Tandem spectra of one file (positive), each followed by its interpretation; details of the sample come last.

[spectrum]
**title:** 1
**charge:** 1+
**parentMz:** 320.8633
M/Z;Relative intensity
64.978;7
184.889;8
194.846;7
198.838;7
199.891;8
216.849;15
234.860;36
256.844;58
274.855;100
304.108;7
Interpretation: Reads as inorganic or metal-containing ion. (p = 0.80). Eluted at 711 s.

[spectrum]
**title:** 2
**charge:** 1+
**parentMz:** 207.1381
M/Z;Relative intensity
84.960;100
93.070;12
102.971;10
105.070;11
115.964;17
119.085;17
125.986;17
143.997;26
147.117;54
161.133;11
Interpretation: Ion formula C13H19O2+; adduct and structure open. Much of the strong signal is not assigned to this ion. Eluted at 323 s.

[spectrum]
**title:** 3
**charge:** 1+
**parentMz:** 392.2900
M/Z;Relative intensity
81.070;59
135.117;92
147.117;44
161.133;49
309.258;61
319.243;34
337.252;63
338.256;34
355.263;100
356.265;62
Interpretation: Fragments with one fitting formula: 161.133 C12H17+, 147.117 C11H15+, 135.117 C10H15+, 81.070 C6H9+. Ranked ion formulas (unconfirmed): C22H38N3O3+ (79% of fragment height). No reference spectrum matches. Eluted at 262 s.

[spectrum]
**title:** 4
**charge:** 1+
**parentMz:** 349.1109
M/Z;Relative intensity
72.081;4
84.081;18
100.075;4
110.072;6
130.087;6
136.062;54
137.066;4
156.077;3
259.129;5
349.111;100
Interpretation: Fragments with one fitting formula: 156.077 C6H10N3O2+, 136.062 C5H6N5+, 130.087 C6H12NO2+, 110.072 C5H8N3+, 100.075 C5H10NO+, 84.081 C5H10N+. No formula scored well. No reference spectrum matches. Eluted at 20 s.

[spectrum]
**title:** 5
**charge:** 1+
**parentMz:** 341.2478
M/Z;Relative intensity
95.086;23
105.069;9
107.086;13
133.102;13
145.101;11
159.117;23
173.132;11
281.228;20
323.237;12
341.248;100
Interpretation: Ion formula C23H33O2+; adduct and structure open. Likely class: Steroids and steroid derivatives. A better scan would help confirm this. (p = 0.93). Eluted at 248 s.
Possible structures (probability): C=CC1=CCC2C3CC=C4CC(OC(C)=O)CCC4(C)C3CCC12C as [M+H]+: 17% | Pregnenolone acetate, CC(=O)OC1CCC2(C)C(=CCC3C2CCC2(C)C(C(C)=O)CCC32)C1 as [M+H-H2O]+: 12% | CC(CC(=O)O)C1CCC2C3CC(O)C4CC(=O)CCC4(C)C3CCC12C as [M+H-2H2O]+: 10% | Nor-3k, 7a-COOH, CC(CC(=O)O)C1CCC2C3C(O)CC4CC(=O)CCC4(C)C3CCC12C as [M+H-2H2O]+: 7% | something else: 54%
Peak formulas, by exact mass: 95.086 C7H11+ | 105.069 C8H9+ | 107.086 C8H11+ | 133.102 C10H13+ | 145.101 C11H13+ | 159.117 C12H15+ | 173.132 C13H17+ | 323.237 C23H31O+ loss of H2O | 341.248 C23H33O2+ precursor

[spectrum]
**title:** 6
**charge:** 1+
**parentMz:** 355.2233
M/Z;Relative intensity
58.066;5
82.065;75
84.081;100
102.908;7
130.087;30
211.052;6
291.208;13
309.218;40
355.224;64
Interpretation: Losses from the precursor: CH2O2 to 309.218, CH2O2 + H2O to 291.208. Ranked ion formulas (unconfirmed): C18H31N2O5+ (88% of fragment height). If right, neutral C18H30N2O5, [M+H]+. Assuming C18H31N2O5+: assigned ions: 309.218 C17H29N2O3+, 291.208 C17H27N2O2+, 130.087 C6H12NO2+, 84.081 C5H10N+, 82.065 C5H8N+, 58.066 C3H8N+. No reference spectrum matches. Eluted at 155 s.

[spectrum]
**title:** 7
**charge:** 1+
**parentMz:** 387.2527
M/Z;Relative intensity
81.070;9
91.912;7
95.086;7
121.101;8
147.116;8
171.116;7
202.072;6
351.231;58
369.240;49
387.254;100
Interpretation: Likely formula C24H34O4 ([M+H]+, ion C24H35O4+). Likely class: Steroids and steroid derivatives. (p = 0.81). Eluted at 268 s.
Possible structures (probability): Bufalin, CC12CCC(O)CC1CCC1C2CCC2(C)C(c3ccc(=O)oc3)CCC12O as [M+H]+: 15% | 2beta,3beta-Dihydroxy-6-oxo-5alpha-chol-7-en-24-oic acid, CC(CCC(=O)O)C1CCC2C3=CC(=O)C4CC(O)C(O)CC4(C)C3CCC21C as [M+H-H2O]+: 4% | 3alpha,12alpha-Dihydroxy-6-oxo-5beta-chol-7-en-24-oic Acid, CC(CCC(=O)O)C1CCC2C3=CC(=O)C4CC(O)CCC4(C)C3CC(O)C21C as [M+H-H2O]+: 3% | something else: 78%
Peak formulas, by exact mass: 81.070 C6H9+ | 95.086 C7H11+ | 121.101 C9H13+ | 147.116 C11H15+ | 171.116 C13H15+ | 351.231 C24H31O2+ loss of 2 H2O | 387.254 C24H35O4+ precursor

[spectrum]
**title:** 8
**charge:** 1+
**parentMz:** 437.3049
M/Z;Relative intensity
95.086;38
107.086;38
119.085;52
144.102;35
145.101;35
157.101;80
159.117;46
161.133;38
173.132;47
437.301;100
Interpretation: Fragments with one fitting formula: 173.132 C13H17+, 161.133 C12H17+, 159.117 C12H15+, 157.101 C12H13+, 145.101 C11H13+, 144.102 C7H14NO2+, 119.085 C9H11+, 107.086 C8H11+, 95.086 C7H11+. No formula scored well. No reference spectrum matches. Eluted at 288 s.

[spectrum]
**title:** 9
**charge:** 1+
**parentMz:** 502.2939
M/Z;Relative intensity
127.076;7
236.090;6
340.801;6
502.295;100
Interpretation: Likely formula C27H45NO4S ([M+Na]+, ion C27H45NNaO4S+). Another ion of the same compound would help confirm this. (p = 0.83). Eluted at 284 s.
Peak formulas, by exact mass: 127.076 C7H11O2+ | 236.090 C10H15NNaO4+ | 502.295 C27H45NNaO4S+ precursor

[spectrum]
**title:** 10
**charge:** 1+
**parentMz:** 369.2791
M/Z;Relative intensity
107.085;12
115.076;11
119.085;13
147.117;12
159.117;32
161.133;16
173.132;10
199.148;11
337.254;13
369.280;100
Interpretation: [M+H-2H2O]+ of C25H40O4; a weak lead is COC(=O)CCC(C)C1CCC2C3CC(=O)C4CC(O)CCC4(C)C3CCC12C or something close to it. Likely class: Steroids and steroid derivatives. (p = 0.58). Eluted at 317 s.
Possible structures for C25H40O4 [M+H-2H2O]+ (probability): COC(=O)CCC(C)C1CCC2C3C(O)CC4C=C(O)CCC4(C)C3CCC12C: 13% | COC(=O)CCC(C)C1CCC2C3CC(=O)C4CC(O)CCC4(C)C3CCC12C: 12% | something else: 75%
Peak formulas, by exact mass: 107.085 C8H11+ | 115.076 C6H11O2+ | 119.085 C9H11+ | 147.117 C11H15+ | 159.117 C12H15+ | 161.133 C12H17+ | 173.132 C13H17+ | 199.148 C15H19+ | 337.254 C24H33O+ loss of CH4O | 369.280 C25H37O2+ precursor

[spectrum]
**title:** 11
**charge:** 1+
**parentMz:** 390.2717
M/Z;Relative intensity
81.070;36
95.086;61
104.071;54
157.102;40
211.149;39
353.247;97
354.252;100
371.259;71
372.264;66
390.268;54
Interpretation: Ion formula C24H37O4+; adduct and structure open. Likely class: Steroids and steroid derivatives. The selected precursor is its M+1 isotope peak. (p = 0.95). Eluted at 236 s.

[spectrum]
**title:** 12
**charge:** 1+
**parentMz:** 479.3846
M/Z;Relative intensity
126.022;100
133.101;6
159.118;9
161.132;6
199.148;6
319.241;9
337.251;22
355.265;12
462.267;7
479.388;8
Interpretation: Likely formula C28H50N2O4 ([M+H]+, ion C28H51N2O4+). (p = 0.71). Eluted at 221 s.
Possible structures (probability): CC(CCC(=O)NCCCCN)C1CCC2C3C(O)C(O)C4CC(O)CCC4(C)C3CCC12C as [M+H]+ (in silico): 11% | CC(CCC(=O)NCC1CC1)C1CCC2C3C(O)CC4CC(O)CCC4(C)C3CC(O)C12C as [M+NH4]+: 9% | Putrescine-CA, CC(CCC(=O)NCCCCN)C1CCC2C3C(O)CC4CC(O)CCC4(C)C3CC(O)C12C as [M+H]+: 9% | something else: 71%
Peak formulas, by exact mass: 133.101 C10H13+ | 159.118 C12H15+ | 161.132 C12H17+ | 199.148 C15H19+ | 479.388 C28H51N2O4+ precursor

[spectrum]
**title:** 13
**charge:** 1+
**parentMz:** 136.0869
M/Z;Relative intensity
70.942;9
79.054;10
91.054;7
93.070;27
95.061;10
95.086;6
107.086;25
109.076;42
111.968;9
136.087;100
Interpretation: Ion formula C7H10N3+; adduct and structure open. Eluted at 459 s.

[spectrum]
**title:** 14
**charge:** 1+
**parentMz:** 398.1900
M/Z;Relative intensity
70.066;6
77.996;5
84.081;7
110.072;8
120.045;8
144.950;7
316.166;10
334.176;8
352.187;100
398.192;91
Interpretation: Fragments with one fitting formula: 110.072 C5H8N3+, 84.081 C5H10N+. No formula scored well. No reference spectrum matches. Eluted at 134 s.

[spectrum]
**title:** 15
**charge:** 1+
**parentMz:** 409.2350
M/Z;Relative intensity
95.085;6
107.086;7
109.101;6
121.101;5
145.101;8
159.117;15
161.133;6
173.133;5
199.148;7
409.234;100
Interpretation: Tentatively Bufalin, CC12CCC(O)CC1CCC1C2CCC2(C)C(c3ccc(=O)oc3)CCC12O (C24H34O4, [M+Na]+). (p = 0.55). Eluted at 289 s.
Possible structures for C24H34O4 [M+Na]+ (probability): Bufalin, CC12CCC(O)CC1CCC1C2CCC2(C)C(c3ccc(=O)oc3)CCC12O: 55% | something else: 45%
Peak formulas, by exact mass: 95.085 C7H11+ | 107.086 C8H11+ | 109.101 C8H13+ | 121.101 C9H13+ | 145.101 C11H13+ | 159.117 C12H15+ | 161.133 C12H17+ | 173.133 C13H17+ | 199.148 C15H19+ | 409.234 C24H34NaO4+ precursor

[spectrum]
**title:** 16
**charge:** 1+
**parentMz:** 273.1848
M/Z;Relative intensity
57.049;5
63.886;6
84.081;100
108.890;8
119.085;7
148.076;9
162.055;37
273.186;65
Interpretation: Fragments with one fitting formula: 119.085 C9H11+, 84.081 C5H10N+. No formula scored well. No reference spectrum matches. Eluted at 185 s.

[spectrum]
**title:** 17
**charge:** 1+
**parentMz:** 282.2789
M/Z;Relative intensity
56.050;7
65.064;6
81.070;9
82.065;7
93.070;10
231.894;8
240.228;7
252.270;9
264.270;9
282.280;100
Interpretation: Ion formula C18H36NO+; adduct and structure open. Eluted at 408 s.

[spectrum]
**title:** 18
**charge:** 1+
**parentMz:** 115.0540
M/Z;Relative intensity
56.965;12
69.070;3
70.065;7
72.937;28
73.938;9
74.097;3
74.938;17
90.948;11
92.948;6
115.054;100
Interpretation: No formula scored well. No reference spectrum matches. Eluted at 273 s.

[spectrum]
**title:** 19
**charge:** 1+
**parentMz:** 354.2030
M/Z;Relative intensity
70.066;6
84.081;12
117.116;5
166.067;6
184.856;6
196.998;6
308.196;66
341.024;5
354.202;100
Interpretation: Fragments with one fitting formula: 84.081 C5H10N+, 70.066 C4H8N+. Ranked ion formulas (unconfirmed): C17H28N3O5+ (54% of fragment height). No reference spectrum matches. Eluted at 138 s.

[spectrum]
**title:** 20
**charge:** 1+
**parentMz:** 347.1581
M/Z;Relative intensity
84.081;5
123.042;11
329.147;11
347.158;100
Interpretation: Tentative composition C16H24N2NaO5+. Another ion of the same compound would help confirm this. (p = 0.82). Eluted at 146 s.
Peak formulas, by exact mass: 84.081 C5H10N+ | 123.042 C5H8NaO2+ | 329.147 C16H22N2NaO4+ loss of H2O | 347.158 C16H24N2NaO5+ precursor

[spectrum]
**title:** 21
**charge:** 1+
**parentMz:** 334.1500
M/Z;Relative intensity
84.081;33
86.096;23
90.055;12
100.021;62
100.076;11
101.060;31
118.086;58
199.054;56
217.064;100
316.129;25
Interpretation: Fragments with one fitting formula: 118.086 C5H12NO2+, 101.060 C5H9O2+, 100.076 C5H10NO+, 90.055 C3H8NO2+, 86.096 C5H12N+, 84.081 C5H10N+. No formula scored well. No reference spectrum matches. Eluted at 30 s.

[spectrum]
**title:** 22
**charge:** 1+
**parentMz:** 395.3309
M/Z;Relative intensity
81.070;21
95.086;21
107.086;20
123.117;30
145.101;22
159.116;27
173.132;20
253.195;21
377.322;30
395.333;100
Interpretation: Ion formula C28H43O+; adduct and structure open. Likely class: Steroids and steroid derivatives. (p = 1.00). Eluted at 297 s.
Peak formulas, by exact mass: 81.070 C6H9+ | 95.086 C7H11+ | 107.086 C8H11+ | 123.117 C9H15+ | 145.101 C11H13+ | 159.116 C12H15+ | 173.132 C13H17+ | 253.195 C19H25+ | 395.333 C28H43O+ precursor

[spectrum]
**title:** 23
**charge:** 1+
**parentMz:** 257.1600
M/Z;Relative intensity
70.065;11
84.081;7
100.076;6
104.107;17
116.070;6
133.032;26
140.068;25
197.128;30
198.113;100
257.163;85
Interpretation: Fragments with one fitting formula: 116.070 C5H10NO2+, 104.107 C5H14NO+, 100.076 C5H10NO+, 84.081 C5H10N+, 70.065 C4H8N+. Ranked ion formulas (unconfirmed): C11H21N4O3+ (76% of fragment height). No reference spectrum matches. Eluted at 36 s.

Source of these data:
Organism or sample type: Rattus
MS platform: Q Exactive
Preparation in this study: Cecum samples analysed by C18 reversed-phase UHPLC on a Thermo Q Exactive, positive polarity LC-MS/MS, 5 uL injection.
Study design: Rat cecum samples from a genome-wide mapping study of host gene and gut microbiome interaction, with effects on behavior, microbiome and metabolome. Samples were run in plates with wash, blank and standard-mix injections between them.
Material: cecum
Method: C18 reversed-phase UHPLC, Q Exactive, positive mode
Dataset: SEED - Rat Cecum
Tags: SEED, CMI, rat, cecum
